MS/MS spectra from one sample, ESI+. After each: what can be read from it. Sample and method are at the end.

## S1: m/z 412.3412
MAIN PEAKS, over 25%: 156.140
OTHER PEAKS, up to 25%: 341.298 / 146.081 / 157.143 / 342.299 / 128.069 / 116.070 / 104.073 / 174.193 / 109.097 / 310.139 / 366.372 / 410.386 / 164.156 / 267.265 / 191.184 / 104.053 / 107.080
Best ion formula, uncertain: C24H46NO4+. Estimated probability 0.50. Observed at 465 s.
Annotated peaks: 342.299 = C20H40NO3+ | 156.140 = C9H18NO+ | 146.081 = C6H12NO3+ | 116.070 = C5H10NO2+

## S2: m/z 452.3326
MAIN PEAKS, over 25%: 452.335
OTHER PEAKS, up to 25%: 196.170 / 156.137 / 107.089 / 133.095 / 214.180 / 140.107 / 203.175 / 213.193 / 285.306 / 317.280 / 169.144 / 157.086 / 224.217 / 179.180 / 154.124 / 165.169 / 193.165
Low-mass fragments fit 154.124 C9H16NO+. Observed at 466 s.

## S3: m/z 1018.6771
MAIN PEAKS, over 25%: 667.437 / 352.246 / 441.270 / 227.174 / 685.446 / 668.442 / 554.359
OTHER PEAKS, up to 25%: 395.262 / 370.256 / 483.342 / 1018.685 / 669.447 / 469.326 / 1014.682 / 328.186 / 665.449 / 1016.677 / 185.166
[M+H-H2O]+ of C53H93N7O13; a weak lead is Surfactin C, CC(C)CCCCCCCCCC1CC(O)=NC(CCC(=O)O)C(O)=NC(CC(C)C)C(O)=NC(CC(C)C)C(O)=NC(C(C)C)C(O)=NC(CC(=O)O)C(O)=NC(CC(C)C)C(O)=NC(CC(C)C)C(=O)O1 or something close to it. Estimated probability 0.68. Observed at 482 s.
Annotated peaks: 1018.685 = C53H92N7O12+ precursor | 185.166 = C10H21N2O+
Possible structures for C53H93N7O13 [M+H-H2O]+ (probability): Surfactin C, CC(C)CCCCCCCCCC1CC(O)=NC(CCC(=O)O)C(O)=NC(CC(C)C)C(O)=NC(CC(C)C)C(O)=NC(C(C)C)C(O)=NC(CC(=O)O)C(O)=NC(CC(C)C)C(O)=NC(CC(C)C)C(=O)O1: 24% | none of these: 76%

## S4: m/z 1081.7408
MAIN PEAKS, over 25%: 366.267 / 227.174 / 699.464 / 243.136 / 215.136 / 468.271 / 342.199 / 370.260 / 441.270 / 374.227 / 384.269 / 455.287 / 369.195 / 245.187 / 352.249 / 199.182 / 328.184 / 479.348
Best ion formula, uncertain: C55H101N8O13+. This ion alone may not settle the call. Estimated probability 0.77. Observed at 484 s.
Annotated peaks: 245.187 = C12H25N2O3+ | 199.182 = C11H23N2O+

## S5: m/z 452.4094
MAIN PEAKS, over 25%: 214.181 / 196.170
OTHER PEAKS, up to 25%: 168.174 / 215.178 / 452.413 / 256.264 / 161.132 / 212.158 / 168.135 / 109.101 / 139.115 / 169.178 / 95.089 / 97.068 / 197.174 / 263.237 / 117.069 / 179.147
Best ion formula, uncertain: C28H54NO3+. Estimated probability 0.81. Observed at 485 s.
Annotated peaks: 452.413 = C28H54NO3+ precursor | 263.237 = C18H31O+ | 256.264 = C16H34NO+ | 214.181 = C12H24NO2+ | 196.170 = C12H22NO+ | 168.174 = C11H22N+ | 161.132 = C12H17+ | 117.069 = C9H9+ | 109.101 = C8H13+

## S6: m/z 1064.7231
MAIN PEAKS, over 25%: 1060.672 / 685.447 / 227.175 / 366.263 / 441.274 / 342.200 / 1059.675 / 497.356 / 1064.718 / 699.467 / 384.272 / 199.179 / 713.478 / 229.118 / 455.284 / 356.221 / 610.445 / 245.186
Best ion formula, uncertain: C55H98N7O13+. Estimated probability 0.57. Observed at 489 s.
Annotated peaks: 245.186 = C12H25N2O3+ | 229.118 = C10H17N2O4+ | 227.175 = C12H23N2O2+
Possible structures for C55H97N7O13 [M+H]+ (probability): CCC(C)C1NC(=O)C(CC(C)C)NC(=O)C(CC(=O)O)NC(=O)C(CC(C)C)NC(=O)C(CC(C)C)NC(=O)C(CC(C)C)NC(=O)C(CCC(=O)O)NC(=O)CC(CCCCCCCCCCC(C)C)OC1=O: 19% | Pumilacidin D, CC(C)CCCCCCCCCCCC1CC(O)=NC(CCC(=O)O)C(O)=NC(CC(C)C)C(O)=NC(CC(C)C)C(O)=NC(CC(C)C)C(O)=NC(CC(=O)O)C(O)=NC(CC(C)C)C(O)=NC(C(C)C)C(=O)O1: 5% | none of these: 76%

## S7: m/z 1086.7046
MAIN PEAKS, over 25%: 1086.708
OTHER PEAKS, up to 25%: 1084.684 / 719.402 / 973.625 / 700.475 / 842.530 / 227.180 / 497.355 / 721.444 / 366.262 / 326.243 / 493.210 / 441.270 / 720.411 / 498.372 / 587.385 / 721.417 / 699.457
Likely formula C55H97N7O13 ([M+Na]+, ion C55H97N7NaO13+). This ion alone may not settle the call. Estimated probability 0.88. Observed at 496 s.
Annotated peaks: 1086.708 = C55H97N7NaO13+ precursor | 227.180 = C17H23+

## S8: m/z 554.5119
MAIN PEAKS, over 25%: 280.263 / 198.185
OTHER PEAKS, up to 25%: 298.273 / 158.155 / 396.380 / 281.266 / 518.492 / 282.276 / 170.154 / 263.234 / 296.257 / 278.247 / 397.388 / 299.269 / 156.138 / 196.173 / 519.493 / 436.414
Likely formula C34H67NO4 ([M+H]+, ion C34H68NO4+). Estimated probability 0.84. Observed at 496 s.
Annotated peaks: 518.492 = C34H64NO2+ | 436.414 = C28H54NO2+ | 298.273 = C18H36NO2+ | 296.257 = C18H34NO2+ | 280.263 = C18H34NO+ | 278.247 = C18H32NO+ | 198.185 = C12H24NO+ | 170.154 = C10H20NO+ | 158.155 = C9H20NO+ | 156.138 = C9H18NO+

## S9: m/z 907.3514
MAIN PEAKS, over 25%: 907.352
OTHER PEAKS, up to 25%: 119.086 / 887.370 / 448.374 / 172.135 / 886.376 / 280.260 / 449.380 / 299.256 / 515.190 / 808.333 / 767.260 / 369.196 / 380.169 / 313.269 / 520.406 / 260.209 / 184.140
Low-mass fragments fit 172.135 C9H18NO2+, 119.086 C9H11+. Observed at 499 s.

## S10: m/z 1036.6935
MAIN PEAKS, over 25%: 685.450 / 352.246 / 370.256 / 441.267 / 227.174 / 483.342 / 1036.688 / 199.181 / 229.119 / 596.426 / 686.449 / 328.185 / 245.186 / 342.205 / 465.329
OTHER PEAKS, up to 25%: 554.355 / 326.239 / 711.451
Likely formula C53H93N7O13 ([M+H]+, ion C53H94N7O13+). Estimated probability 0.97. Observed at 500 s.
Annotated peaks: 1036.688 = C53H94N7O13+ precursor | 326.239 = C12H32N5O5+ | 245.186 = C12H25N2O3+ | 199.181 = C11H23N2O+
Possible structures for C53H93N7O13 [M+H]+ (probability): Surfactin C, CC(C)CCCCCCCCCC1CC(O)=NC(CCC(=O)O)C(O)=NC(CC(C)C)C(O)=NC(CC(C)C)C(O)=NC(C(C)C)C(O)=NC(CC(=O)O)C(O)=NC(CC(C)C)C(O)=NC(CC(C)C)C(=O)O1: 11% | CCCCCCCCCCCCC1CC(=O)NC(CCC(=O)O)C(=O)NC(CC(C)C)C(=O)NC(CC(C)C)C(=O)NC(C(C)C)C(=O)NC(CC(=O)O)C(=O)NC(CC(C)C)C(=O)NC(CC(C)C)C(=O)O1: 11% | CCC(C)CCCCCCCCC1CC(O)=NC(CCC(=O)O)C(O)=NC(CC(C)C)C(O)=NC(CC(C)C)C(O)=NC(C(C)C)C(O)=NC(CC(=O)O)C(O)=NC(CC(C)C)C(O)=NC(CC(C)C)C(=O)O1: 6% | CC(C)CCCCCCCCCCC1OC(=O)C(CC(C)C)NC(=O)C(CC(C)C)NC(=O)C(CC(=O)O)NC(=O)C(C(C)C)NC(=O)C(CC(C)C)NC(=O)C(CC(C)C)NC(=O)C(CCC(=O)O)NC1=O: 4% | none of these: 68%

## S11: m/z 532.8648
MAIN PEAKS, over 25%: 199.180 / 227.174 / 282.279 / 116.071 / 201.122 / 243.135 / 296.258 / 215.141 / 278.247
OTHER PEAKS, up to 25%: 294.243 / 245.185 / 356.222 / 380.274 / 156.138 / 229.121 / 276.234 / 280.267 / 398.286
Low-mass fragments fit 116.071 C5H10NO2+. Observed at 501 s.

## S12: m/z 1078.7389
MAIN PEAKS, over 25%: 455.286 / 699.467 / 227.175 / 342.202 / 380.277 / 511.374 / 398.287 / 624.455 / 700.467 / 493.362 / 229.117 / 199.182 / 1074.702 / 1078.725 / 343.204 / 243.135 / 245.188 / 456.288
Best ion formula, uncertain: C56H100N7O13+. Estimated probability 0.64. Observed at 508 s.
Annotated peaks: 245.188 = C12H25N2O3+ | 227.175 = C12H23N2O2+ | 199.182 = C11H23N2O+
Possible structures for C56H99N7O13 [M+H]+ (probability): pumilacidin C, CCC(C)C1NC(=O)C(CC(C)C)NC(=O)C(CC(=O)O)NC(=O)C(CC(C)C)NC(=O)C(CC(C)C)NC(=O)C(CC(C)C)NC(=O)C(CCC(=O)O)NC(=O)CC(CCCCCCCCCCCC(C)C)OC1=O: 15% | none of these: 85%

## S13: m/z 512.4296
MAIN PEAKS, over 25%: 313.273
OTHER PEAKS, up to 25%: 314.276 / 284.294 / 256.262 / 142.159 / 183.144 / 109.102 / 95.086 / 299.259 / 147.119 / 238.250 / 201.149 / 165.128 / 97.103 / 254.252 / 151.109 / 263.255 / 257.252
Best ion formula, uncertain: C30H58NO5+. Estimated probability 0.53. Observed at 510 s.
Annotated peaks: 313.273 = C19H37O3+ | 299.259 = C18H35O3+ | 284.294 = C18H38NO+ | 256.262 = C16H34NO+ | 201.149 = C11H21O3+ | 165.128 = C11H17O+ | 142.159 = C9H20N+ | 109.102 = C8H13+ | 97.103 = C7H13+ | 95.086 = C7H11+

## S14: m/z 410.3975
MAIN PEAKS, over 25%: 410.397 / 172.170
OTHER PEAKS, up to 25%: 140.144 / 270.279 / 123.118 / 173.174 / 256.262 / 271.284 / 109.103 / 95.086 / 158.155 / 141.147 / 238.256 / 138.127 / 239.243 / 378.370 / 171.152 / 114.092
Best ion formula, uncertain: C26H52NO2+. Estimated probability 0.67. Observed at 510 s.
Annotated peaks: 410.397 = C26H52NO2+ precursor | 270.279 = C17H36NO+ | 256.262 = C16H34NO+ | 172.170 = C10H22NO+ | 158.155 = C9H20NO+ | 140.144 = C9H18N+ | 123.118 = C9H15+ | 95.086 = C7H11+

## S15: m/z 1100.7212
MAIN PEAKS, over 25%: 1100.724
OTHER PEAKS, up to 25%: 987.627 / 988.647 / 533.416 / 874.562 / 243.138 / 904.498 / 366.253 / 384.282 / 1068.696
Likely formula C56H99N7O13 ([M+Na]+, ion C56H99N7NaO13+). This ion alone may not settle the call. Estimated probability 0.89. Observed at 513 s.
Annotated peaks: 1100.724 = C56H99N7NaO13+ precursor | 1068.696 = C55H95N7NaO12+ | 904.498 = C42H71N7NaO13+

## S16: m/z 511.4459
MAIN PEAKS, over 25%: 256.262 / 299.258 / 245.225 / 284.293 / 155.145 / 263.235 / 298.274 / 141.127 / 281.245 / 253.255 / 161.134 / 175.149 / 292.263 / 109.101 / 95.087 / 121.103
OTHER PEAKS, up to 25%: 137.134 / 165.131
Tentative formulas, best first: C30H59N2O4+ (score 0.46, explains 79%). Low-mass fragments fit 161.134 C12H17+, 137.134 C10H17+, 121.103 C9H13+, 109.101 C8H13+, 95.087 C7H11+. Observed at 513 s.

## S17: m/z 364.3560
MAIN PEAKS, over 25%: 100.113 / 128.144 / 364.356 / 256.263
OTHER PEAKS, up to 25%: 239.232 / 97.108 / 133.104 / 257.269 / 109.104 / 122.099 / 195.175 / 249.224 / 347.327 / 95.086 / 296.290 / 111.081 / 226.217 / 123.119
Best ion formula, uncertain: C24H46NO+. Estimated probability 0.59. Observed at 515 s.
Annotated peaks: 364.356 = C24H46NO+ precursor | 256.263 = C16H34NO+ | 249.224 = C17H29O+ | 226.217 = C14H28NO+ | 195.175 = C13H23O+ | 128.144 = C8H18N+ | 111.081 = C7H11O+ | 100.113 = C6H14N+ | 95.086 = C7H11+

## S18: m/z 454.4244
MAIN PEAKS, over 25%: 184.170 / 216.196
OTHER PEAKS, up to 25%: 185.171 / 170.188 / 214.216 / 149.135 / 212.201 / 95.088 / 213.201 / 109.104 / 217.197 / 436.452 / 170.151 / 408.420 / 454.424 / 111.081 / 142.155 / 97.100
A weak lead: Cer 28:1;O2, C28H55NO3, [M+H]+. Estimated probability 0.57. Observed at 520 s.
Annotated peaks: 216.196 = C12H26NO2+ | 214.216 = C13H28NO+ | 212.201 = C13H26NO+ | 184.170 = C11H22NO+

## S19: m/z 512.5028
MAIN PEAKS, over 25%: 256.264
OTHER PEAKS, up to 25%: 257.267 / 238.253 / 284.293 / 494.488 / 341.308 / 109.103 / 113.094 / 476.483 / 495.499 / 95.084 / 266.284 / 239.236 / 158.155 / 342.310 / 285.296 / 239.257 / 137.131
Likely formula C32H65NO3 ([M+H]+, ion C32H66NO3+). Estimated probability 0.95. Observed at 522 s.
Annotated peaks: 341.308 = C21H41O3+ | 256.264 = C16H34NO+ | 238.253 = C16H32N+

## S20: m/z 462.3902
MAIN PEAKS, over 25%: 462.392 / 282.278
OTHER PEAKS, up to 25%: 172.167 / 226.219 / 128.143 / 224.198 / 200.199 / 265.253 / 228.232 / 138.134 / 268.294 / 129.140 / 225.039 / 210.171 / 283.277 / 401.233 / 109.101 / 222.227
Low-mass fragments fit 129.140 C7H17N2+, 128.143 C8H18N+, 109.101 C8H13+. Observed at 525 s.

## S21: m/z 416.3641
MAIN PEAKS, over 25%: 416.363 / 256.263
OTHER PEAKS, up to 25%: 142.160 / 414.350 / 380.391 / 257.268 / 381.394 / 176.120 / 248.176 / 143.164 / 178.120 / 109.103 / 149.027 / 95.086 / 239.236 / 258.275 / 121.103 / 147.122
Tentative formulas, best first: C26H46N3O+ (score 0.19, explains 57%). Precursor loses HCl to 380.391. Low-mass fragments fit 142.160 C9H20N+. Observed at 525 s.

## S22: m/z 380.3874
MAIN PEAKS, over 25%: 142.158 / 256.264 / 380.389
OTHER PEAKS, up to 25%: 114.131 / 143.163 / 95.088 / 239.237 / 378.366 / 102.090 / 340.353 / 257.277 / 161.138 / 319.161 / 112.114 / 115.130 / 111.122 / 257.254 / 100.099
Best ion formula, uncertain: C25H50NO+. Estimated probability 0.59. Observed at 528 s.
Annotated peaks: 380.389 = C25H50NO+ precursor | 256.264 = C16H34NO+ | 239.237 = C16H31O+ | 142.158 = C9H20N+

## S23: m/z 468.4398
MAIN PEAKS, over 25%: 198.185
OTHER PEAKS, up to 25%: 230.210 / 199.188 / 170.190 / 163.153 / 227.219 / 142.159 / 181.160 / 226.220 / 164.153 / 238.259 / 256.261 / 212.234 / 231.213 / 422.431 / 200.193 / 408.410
Best ion formula, uncertain: C29H58NO3+. Estimated probability 0.66. Observed at 530 s.
Annotated peaks: 198.185 = C12H24NO+

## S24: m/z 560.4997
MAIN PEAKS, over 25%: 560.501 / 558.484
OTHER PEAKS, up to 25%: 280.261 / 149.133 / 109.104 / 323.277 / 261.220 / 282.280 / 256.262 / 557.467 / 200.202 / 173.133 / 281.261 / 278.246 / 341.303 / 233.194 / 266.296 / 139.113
Best ion formula, uncertain: C34H67NNaO3+. This ion alone may not settle the call. Observed at 530 s.

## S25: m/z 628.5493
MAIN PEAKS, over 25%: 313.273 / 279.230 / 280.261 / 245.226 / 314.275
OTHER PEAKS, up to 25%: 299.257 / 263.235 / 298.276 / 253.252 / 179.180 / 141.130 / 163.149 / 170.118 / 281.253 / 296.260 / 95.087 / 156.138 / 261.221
Best ion formula, uncertain: C37H74NO6+. Estimated probability 0.74. Observed at 534 s.
Annotated peaks: 313.273 = C19H37O3+ | 299.257 = C18H35O3+ | 298.276 = C18H36NO2+ | 296.260 = C18H34NO2+ | 263.235 = C18H31O+ | 261.221 = C18H29O+ | 253.252 = C17H33O+ | 245.226 = C18H29+ | 179.180 = C13H23+ | 170.118 = C9H16NO2+ | 163.149 = C12H19+ | 156.138 = C9H18NO+ | 95.087 = C7H11+

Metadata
Species: Bacillus subtilis
Mass spectrometer: maXis
Run type: standard
Strain: EA-CB0015
Study: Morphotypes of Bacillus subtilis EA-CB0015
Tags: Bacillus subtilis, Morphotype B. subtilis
